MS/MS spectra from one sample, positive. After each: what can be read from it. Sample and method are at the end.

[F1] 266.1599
strong (>30%): 115.0754 [C6H11O2+] 117.0547 [C5H9O3+]
medium (5-30%): 99.0805 [C6H11O+] 107.0492 [C7H7O+] 128.0706 160.0971 [C7H14NO3+] 168.0114
weak (<5%): 111.0443 [C6H7O2+] 161.0814 234.1125
Call: Likely formula C11H20O6 ([M+NH4]+, ion C11H24NO6+). This scan alone may not settle the call. (p = 0.73). Observed at 6.2 min.

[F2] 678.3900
strong (>30%): 87.0442 [C4H7O2+] 117.0547 [C5H9O3+]
medium (5-30%): 89.0600 [C4H9O2+] 99.0441 [C5H7O2+] 131.0704 [C6H11O3+] 161.0813 [C7H13O4+] 175.0970 [C8H15O4+]
weak (<5%): 133.0858 [C6H13O3+] 678.3932 [C29H60NO16+ precursor]
Call: Tentatively COC(=O)CCOCCOCCOCCOCCOCCOCCOCCOCCOCCOCCOCCOCC(=O)OC or a related isomer (C29H56O16, [M+NH4]+). (p = 0.50). Observed at 6.3 min.
Structure candidates for C29H56O16 [M+NH4]+, most likely first: COC(=O)CCOCCOCCOCCOCCOCCOCCOCCOCCOCCOCCOCCOCC(=O)OC, p=0.37; COC(=O)CCOCCOCCOCCOCCOCCOCCOCCOCCOCCOCCOCCOCCC(=O)O, p=0.25; CC(=O)OCCOCCOCCOCCOCCOCCOCCOCCOCCOCCOCCOCCOCCC(=O)O, p=0.07; COC(=O)COCCOCCOCCOCCOCCOCCOCCOCCOCCOCCOCCOCCOC(C)=O, p=0.04; other, p=0.27

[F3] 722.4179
strong (>30%): 87.0442 [C4H7O2+] 117.0548 [C5H9O3+]
medium (5-30%): 89.0599 [C4H9O2+] 99.0442 [C5H7O2+] 131.0705 [C6H11O3+] 133.0859 [C6H13O3+] 161.0806 [C7H13O4+] 175.0969 [C8H15O4+]
Call: Tentatively COC(=O)CCOCCOCCOCCOCCOCCOCCOCCOCCOCCOCCOCCOCCOCC(=O)OC or a related isomer (C31H60O17, [M+NH4]+). Likely class: Carboxylic acids and derivatives. (p = 0.51). Observed at 6.4 min.
Structure candidates for C31H60O17 [M+NH4]+, most likely first: COC(=O)CCOCCOCCOCCOCCOCCOCCOCCOCCOCCOCCOCCOCCOCC(=O)OC, p=0.28; COC(=O)CCOCCOCCOCCOCCOCCOCCOCCOCCOCCOCCOCCOCCOCCC(=O)O, p=0.22; other, p=0.50

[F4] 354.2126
strong (>30%): 115.0755 [C6H11O2+] 117.0547 [C5H9O3+]
medium (5-30%): 127.0754 [C7H11O2+] 161.0810 [C7H13O4+]
weak (<5%): 99.0441 319.1545 337.1652
Call: Likely formula C15H28O8 ([M+NH4]+, ion C15H32NO8+). (p = 0.87). Observed at 6.3 min.

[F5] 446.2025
strong (>30%): 273.1120 301.1072 [C17H17O5+] 319.1176 [C17H19O6+] 333.1331 [C18H21O6+] 351.1441 [C18H23O7+] 361.1284 [C19H21O7+] 365.1606 [C19H25O7+] 379.1389 [C19H23O8+] 397.1490 [C19H25O9+] 411.1644 [C20H27O9+]
Call: Likely formula C20H28O10 ([M+NH4]+, ion C20H32NO10+). (p = 0.89). Observed at 6.1 min.

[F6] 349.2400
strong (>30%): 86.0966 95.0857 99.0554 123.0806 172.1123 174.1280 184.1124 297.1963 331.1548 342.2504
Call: Small ions: 174.1280 C12H16N+, 172.1123 C12H14N+, 123.0806 C8H11O+, 99.0554 C4H7N2O+, 95.0857 C7H11+, 86.0966 C5H12N+. Possible markers: 86.0966 (leucine or isoleucine immonium). Observed at 6.0 min.

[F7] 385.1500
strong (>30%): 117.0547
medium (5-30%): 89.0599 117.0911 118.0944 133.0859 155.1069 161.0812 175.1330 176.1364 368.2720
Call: Formula candidates: C18H25O9+ 0.69. Top candidate: [M+H]+ of C18H24O9. If C18H25O9+: main product ions: 175.1330 C9H19O3+, 161.0812 C7H13O4+, 155.1069 C9H15O2+, 133.0859 C6H13O3+, 117.0911 C6H13O2+, 117.0547 C5H9O3+, 89.0599 C4H9O2+. Observed at 6.2 min.

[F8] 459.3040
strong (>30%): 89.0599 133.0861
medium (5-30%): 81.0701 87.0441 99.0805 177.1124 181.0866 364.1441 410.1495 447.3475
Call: Small ions: 133.0861 C6H13O3+, 99.0805 C6H11O+, 89.0599 C4H9O2+, 87.0441 C4H7O2+, 81.0701 C6H9+. Possible markers: 133.0861 (polyethylene glycol unit), 89.0599 (polyethylene glycol unit). Observed at 6.1 min.

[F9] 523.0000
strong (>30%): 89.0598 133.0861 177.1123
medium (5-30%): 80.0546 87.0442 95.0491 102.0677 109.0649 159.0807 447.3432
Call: Small ions: 133.0861 C6H13O3+, 109.0649 C7H9O+, 95.0491 C6H7O+, 89.0598 C4H9O2+, 87.0442 C4H7O2+. Possible markers: 133.0861 (polyethylene glycol unit), 89.0598 (polyethylene glycol unit). Formula candidates: C12H17N2O17P2+ 0.10. Observed at 6.3 min.

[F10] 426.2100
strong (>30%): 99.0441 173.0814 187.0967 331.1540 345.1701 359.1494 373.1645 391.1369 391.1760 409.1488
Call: Small ions: 173.0814 C8H13O4+, 99.0441 C5H7O2+. Observed at 6.2 min.

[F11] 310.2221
strong (>30%): 83.0858 [C6H11+] 89.0599 [C4H9O2+] 115.0755 [C6H11O2+] 117.0547 [C5H9O3+] 133.0861 [C6H13O3+] 143.1069 [C8H15O2+]
medium (5-30%): 111.0805 [C7H11O+] 155.1068 [C9H15O2+] 161.0812 [C7H13O4+] 261.1698 [C13H25O5+]
Call: Likely formula C14H28O6 ([M+NH4]+, ion C14H32NO6+). This scan alone may not settle the call. (p = 0.86). Observed at 6.4 min.

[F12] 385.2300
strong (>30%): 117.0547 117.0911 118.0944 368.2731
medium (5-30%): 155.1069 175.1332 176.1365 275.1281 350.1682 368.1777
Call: Small ions: 155.1069 C9H15O2+, 117.0911 C6H13O2+, 117.0547 C5H9O3+. Observed at 6.2 min.

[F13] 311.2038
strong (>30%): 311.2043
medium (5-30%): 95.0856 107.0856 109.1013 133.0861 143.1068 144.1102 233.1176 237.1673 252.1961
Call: Small ions: 143.1068 C8H15O2+, 109.1013 C8H13+, 107.0856 C8H11+, 95.0856 C7H11+. Observed at 6.3 min.

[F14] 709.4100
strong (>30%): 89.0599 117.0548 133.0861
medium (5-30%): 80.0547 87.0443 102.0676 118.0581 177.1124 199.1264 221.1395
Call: Small ions: 133.0861 C6H13O3+, 117.0548 C5H9O3+, 89.0599 C4H9O2+, 87.0443 C4H7O2+. Possible markers: 133.0861 (polyethylene glycol unit), 89.0599 (polyethylene glycol unit). Observed at 6.1 min.

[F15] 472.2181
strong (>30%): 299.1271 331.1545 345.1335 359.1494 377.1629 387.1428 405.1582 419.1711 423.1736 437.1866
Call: Ion formula C22H34NO10+; adduct and structure open. Observed at 6.1 min.

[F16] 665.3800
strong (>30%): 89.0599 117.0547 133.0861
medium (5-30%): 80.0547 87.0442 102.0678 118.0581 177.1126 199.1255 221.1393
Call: Likely formula C28H54O16 ([M+NH4]+, ion C28H58NO16+). What was isolated is the M+1 isotope of that ion. (p = 0.72). Observed at 6.0 min.

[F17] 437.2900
strong (>30%): 89.0599 133.0861
medium (5-30%): 81.0702 [C6H9+] 87.0443 [C4H7O2+] 99.0805 [C6H11O+] 177.1125 313.1430 341.1385 405.1611 419.1693
Call: Best ion formula, uncertain: C25H41O6+. (p = 0.66). Observed at 6.0 min.

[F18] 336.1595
strong (>30%): 107.0491 [C7H7O+] 124.0757 [C7H10NO+] 230.1176 [C14H16NO2+] 336.1591 [C21H22NO3+ precursor]
Call: Tentatively 2-[[bis[(2-hydroxyphenyl)methyl]amino]methyl]phenol, Oc1ccccc1CN(Cc1ccccc1O)Cc1ccccc1O or a related isomer (C21H21NO3, [M+H]+). (p = 0.51). Observed at 6.3 min.
Structure candidates for C21H21NO3 [M+H]+, most likely first: 2-[[bis[(2-hydroxyphenyl)methyl]amino]methyl]phenol, Oc1ccccc1CN(Cc1ccccc1O)Cc1ccccc1O, p=0.29; other, p=0.71

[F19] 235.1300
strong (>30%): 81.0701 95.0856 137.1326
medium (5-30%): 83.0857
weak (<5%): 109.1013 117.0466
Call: Small ions: 137.1326 C10H17+, 95.0856 C7H11+, 83.0857 C6H11+, 81.0701 C6H9+. Formula candidates: C10H23N2S2+ 0.12. Observed at 6.4 min.

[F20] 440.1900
strong (>30%): 299.1277 [C18H19O4+] 327.1227 [C19H19O5+] 345.1335 [C19H21O6+] 359.1487 [C20H23O6+] 373.1251 377.1594 [C20H25O7+] 391.1372 405.1489 405.1930 423.1630
Call: Likely formula C21H26O9 ([M+NH4]+, ion C21H30NO9+). (p = 0.96). Observed at 6.1 min.

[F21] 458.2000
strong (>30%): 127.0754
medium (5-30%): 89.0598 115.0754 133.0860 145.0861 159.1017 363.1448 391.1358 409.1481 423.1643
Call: Small ions: 159.1017 C8H15O3+, 145.0861 C7H13O3+, 133.0860 C6H13O3+, 127.0754 C7H11O2+, 115.0754 C6H11O2+, 89.0598 C4H9O2+. Possible markers: 133.0860 (polyethylene glycol unit), 89.0598 (polyethylene glycol unit). Formula candidates: C19H33NNaO10+ 0.27. Observed at 6.0 min.

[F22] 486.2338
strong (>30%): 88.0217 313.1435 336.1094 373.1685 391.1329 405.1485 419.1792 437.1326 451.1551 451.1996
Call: Ion formula C23H36NO10+; adduct and structure open. This scan alone may not settle the call. Much of the strong signal is not assigned to this ion. Observed at 6.3 min.

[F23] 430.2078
strong (>30%): 117.0547 [C5H9O3+]
medium (5-30%): 118.0582 303.1227 [C17H19O5+] 317.1386 [C18H21O5+] 335.1491 [C18H23O6+] 345.1336 [C19H21O6+] 363.1442 [C19H23O7+] 377.1598 [C20H25O7+] 381.1563 395.1728
Call: Likely formula C20H28O9 ([M+NH4]+, ion C20H32NO9+). (p = 0.88). Observed at 6.4 min.

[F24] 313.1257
strong (>30%): 209.0787 [C9H14NaO4+] 313.1255 [C13H22NaO7+ precursor]
medium (5-30%): 213.0735 [C8H14NaO5+]
weak (<5%): 175.0756 [C11H11O2+] 189.0913 [C12H13O2+] 193.0864 [C11H13O3+] 203.0699 [C12H11O3+] 221.0804 [C12H13O4+] 235.0954 235.1325
Call: Likely formula C13H22O7 ([M+Na]+, ion C13H22NaO7+). (p = 0.90). Observed at 6.2 min.
Structure candidates for C13H22O7 [M+Na]+, most likely first: COC(=O)CC(C)OC(=O)CC(C)OC(=O)CC(C)O, p=0.11; other, p=0.89

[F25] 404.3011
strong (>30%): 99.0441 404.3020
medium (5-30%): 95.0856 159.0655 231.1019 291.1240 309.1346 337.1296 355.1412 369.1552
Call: Small ions: 159.0655 C7H11O4+, 99.0441 C5H7O2+, 95.0856 C7H11+. Observed at 6.0 min.

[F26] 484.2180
strong (>30%): 89.0598 [C4H9O2+] 311.1278 343.1540 [C20H23O5+] 371.1490 [C21H23O6+] 389.1617 403.1793 417.1590 431.1679 435.1703 449.1837
Call: Ion formula C23H34NO10+; adduct and structure open. (p = 1.00). Observed at 6.2 min.

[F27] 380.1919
strong (>30%): 87.0442 [C4H7O2+] 155.0704 [C8H11O3+] 173.0811 [C8H13O4+] 191.0916 [C8H15O5+]
medium (5-30%): 105.0548 [C4H9O3+] 107.0492 [C7H7O+] 225.0914 259.1175 [C12H19O6+] 277.1283 [C12H21O7+] 363.1799
Call: Tentatively CC(O)CC(=O)OC(C)CC(=O)OC(C)CC(=O)OC(C)CC(=O)O (C16H26O9, [M+NH4]+). (p = 0.69). Observed at 6.2 min.
Structure candidates for C16H26O9 [M+NH4]+, most likely first: CC(O)CC(=O)OC(C)CC(=O)OC(C)CC(=O)OC(C)CC(=O)O, p=0.69; other, p=0.31

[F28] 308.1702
strong (>30%): 87.0441 [C4H7O2+] 101.0597 [C5H9O2+] 119.0703 [C5H11O3+] 155.0703 [C8H11O3+] 173.0809 [C8H13O4+] 205.1072 [C9H17O5+]
medium (5-30%): 187.0965 [C9H15O4+] 191.0914 [C8H15O5+]
weak (<5%): 105.0546 [C4H9O3+] 259.1175
Call: Tentatively COC(=O)CC(C)OC(=O)CC(C)OC(=O)CC(C)O (C13H22O7, [M+NH4]+). (p = 0.51). Observed at 6.2 min.
Structure candidates for C13H22O7 [M+NH4]+, most likely first: COC(=O)CC(C)OC(=O)CC(C)OC(=O)CC(C)O, p=0.51; other, p=0.49

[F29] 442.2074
strong (>30%): 117.0548 [C5H9O3+] 301.1434 [C18H21O4+] 329.1384 [C19H21O5+] 347.1496 [C19H23O6+] 357.1336 [C20H21O6+] 361.1650 [C20H25O6+] 375.1454 [C20H23O7+] 389.1588 [C21H25O7+] 393.1594 407.1736
Call: Likely formula C21H28O9 ([M+NH4]+, ion C21H32NO9+). (p = 0.97). Observed at 6.2 min.

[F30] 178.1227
strong (>30%): 105.0700 [C8H9+] 122.0965 [C8H12N+]
medium (5-30%): 178.1228 [C11H16NO+ precursor]
Call: Likely formula C11H15NO ([M+H]+, ion C11H16NO+). (p = 0.84). Observed at 5.9 min.
Structure candidates for C11H15NO [M+H]+, most likely first: N-Phenethylpropionamide, CCC(=O)NCCc1ccccc1, p=0.31; other, p=0.69

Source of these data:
Source given for the study: environmental samples
MS platform: Q Exactive
Material: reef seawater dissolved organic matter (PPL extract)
Extract: solid-phase extraction (PPL)
Setting: coral reef, Moorea
Dataset: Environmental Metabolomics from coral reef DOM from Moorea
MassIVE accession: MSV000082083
